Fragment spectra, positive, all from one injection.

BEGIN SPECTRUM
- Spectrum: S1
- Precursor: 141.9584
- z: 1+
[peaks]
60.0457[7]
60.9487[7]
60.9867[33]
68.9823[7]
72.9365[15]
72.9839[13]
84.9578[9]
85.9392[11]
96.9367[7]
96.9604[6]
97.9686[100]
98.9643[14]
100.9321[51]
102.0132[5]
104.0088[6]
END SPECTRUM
Reads as inorganic or metal-containing ion. Confidence 0.80. Elutes at 355 s.

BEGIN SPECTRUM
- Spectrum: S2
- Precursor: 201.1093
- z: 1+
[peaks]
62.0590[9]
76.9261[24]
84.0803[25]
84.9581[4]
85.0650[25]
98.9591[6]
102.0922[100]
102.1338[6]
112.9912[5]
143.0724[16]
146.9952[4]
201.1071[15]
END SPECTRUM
Small ions: 84.0803 C5H10N+, 62.0590 C2H8NO+. No confident formula. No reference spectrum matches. Elutes at 355 s.

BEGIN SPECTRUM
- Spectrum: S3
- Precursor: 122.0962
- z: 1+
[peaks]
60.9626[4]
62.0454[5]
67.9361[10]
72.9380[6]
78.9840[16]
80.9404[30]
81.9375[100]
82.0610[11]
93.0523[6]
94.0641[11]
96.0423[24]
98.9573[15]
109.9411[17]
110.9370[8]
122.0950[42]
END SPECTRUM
C8H12N+; most likely C8H11N as [M+H]+. No structure assigned. Some main peaks are unassigned, so the spectrum may be mixed. Elutes at 357 s.

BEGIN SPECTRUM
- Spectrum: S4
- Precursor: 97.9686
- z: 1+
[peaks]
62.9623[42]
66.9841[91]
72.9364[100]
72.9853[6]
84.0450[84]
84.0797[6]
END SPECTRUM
Reads as inorganic or metal-containing ion. Confidence 0.65. Elutes at 360 s.

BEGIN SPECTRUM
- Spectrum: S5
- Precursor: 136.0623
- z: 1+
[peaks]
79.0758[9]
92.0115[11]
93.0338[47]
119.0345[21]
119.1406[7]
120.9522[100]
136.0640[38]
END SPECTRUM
Tentative composition C5H6N5+. A better scan would help confirm this. Some main peaks are unassigned, so the spectrum may be mixed. Elutes at 361 s.

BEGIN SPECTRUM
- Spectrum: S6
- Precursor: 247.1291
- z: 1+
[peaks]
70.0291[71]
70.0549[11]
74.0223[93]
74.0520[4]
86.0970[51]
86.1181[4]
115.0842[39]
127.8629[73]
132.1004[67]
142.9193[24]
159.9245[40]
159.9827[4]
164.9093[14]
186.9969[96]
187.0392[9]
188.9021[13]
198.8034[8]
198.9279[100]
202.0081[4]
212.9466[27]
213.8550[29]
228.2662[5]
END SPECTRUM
Tentative composition C10H19N2O5+. This spectrum alone may not be enough to confirm it. Some main peaks are unassigned, so the spectrum may be mixed. Elutes at 361 s.

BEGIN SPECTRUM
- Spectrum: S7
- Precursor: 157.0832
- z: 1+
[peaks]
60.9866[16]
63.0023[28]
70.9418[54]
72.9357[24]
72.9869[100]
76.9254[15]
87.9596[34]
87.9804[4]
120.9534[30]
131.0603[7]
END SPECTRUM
Reads as inorganic or metal-containing ion. A better scan would help confirm this. Confidence 0.77. Elutes at 366 s.

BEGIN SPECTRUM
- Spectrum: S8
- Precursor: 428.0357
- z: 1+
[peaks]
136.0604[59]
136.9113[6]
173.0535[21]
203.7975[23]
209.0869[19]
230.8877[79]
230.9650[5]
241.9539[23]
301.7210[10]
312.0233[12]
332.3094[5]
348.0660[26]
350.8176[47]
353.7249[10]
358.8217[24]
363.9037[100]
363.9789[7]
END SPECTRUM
Tentative composition C10H16N5O10P2+. Some main peaks are unassigned, so the spectrum may be mixed. Elutes at 366 s.

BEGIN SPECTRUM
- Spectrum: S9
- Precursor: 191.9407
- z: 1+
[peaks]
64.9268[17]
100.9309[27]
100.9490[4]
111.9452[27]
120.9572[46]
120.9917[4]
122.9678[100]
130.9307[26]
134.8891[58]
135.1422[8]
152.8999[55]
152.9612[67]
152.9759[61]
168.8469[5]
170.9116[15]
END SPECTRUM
Reads as inorganic or metal-containing ion. Confidence 0.65. Elutes at 368 s.

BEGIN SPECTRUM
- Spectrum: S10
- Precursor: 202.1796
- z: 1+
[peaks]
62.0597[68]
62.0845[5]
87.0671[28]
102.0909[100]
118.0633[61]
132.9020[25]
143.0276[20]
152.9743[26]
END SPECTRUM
[M+H]+ of C11H23NO2, probably 4-Hydroxy-1-(2-hydroxyethyl)-2,2,6,6-tetramethylpiperidine, CC1(C)CC(O)CC(C)(C)N1CCO. Confidence 0.83. Elutes at 371 s.
Peak formulas, by exact mass: 102.0909 C5H12NO+; 62.0597 C2H8NO+
Candidates for C11H23NO2 [M+H]+, with the chance of each: 4-Hydroxy-1-(2-hydroxyethyl)-2,2,6,6-tetramethylpiperidine, CC1(C)CC(O)CC(C)(C)N1CCO, p=83%; other, p=17%

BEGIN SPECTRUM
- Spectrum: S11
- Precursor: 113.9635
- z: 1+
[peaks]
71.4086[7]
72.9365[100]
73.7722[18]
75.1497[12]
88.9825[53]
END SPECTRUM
Reads as inorganic or metal-containing ion. A better scan would help confirm this. Confidence 0.77. Elutes at 371 s.

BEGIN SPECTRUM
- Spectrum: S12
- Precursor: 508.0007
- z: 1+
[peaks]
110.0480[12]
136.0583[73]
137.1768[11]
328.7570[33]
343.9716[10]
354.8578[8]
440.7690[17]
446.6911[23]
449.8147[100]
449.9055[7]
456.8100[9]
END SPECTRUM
Reads as inorganic or metal-containing ion. Confidence 0.65. Elutes at 374 s.

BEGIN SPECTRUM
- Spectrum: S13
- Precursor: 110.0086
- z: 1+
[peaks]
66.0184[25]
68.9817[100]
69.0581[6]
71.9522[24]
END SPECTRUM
Reads as inorganic or metal-containing ion. Confidence 0.65. Elutes at 377 s.

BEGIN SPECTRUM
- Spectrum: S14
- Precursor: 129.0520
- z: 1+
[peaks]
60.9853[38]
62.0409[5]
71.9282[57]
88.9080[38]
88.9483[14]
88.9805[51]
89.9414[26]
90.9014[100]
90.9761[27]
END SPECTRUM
Reads as inorganic or metal-containing ion. Confidence 0.80. Elutes at 379 s.

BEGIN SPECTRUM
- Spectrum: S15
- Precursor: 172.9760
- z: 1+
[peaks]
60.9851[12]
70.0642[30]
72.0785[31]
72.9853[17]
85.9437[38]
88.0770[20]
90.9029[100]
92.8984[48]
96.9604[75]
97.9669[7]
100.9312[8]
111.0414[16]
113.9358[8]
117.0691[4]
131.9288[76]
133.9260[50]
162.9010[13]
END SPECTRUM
Reads as inorganic or metal-containing ion. Confidence 0.80. Elutes at 379 s.

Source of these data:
Sample origin: Homo sapiens
Acquired on: 6540 Q-TOF LC/MS
Sample metadata: material: MAIT cells (CD161+ TCR Va7.2+), intracellular extract; time: 16 h; treatment: anti-CD3/CD28 antibodies
Project: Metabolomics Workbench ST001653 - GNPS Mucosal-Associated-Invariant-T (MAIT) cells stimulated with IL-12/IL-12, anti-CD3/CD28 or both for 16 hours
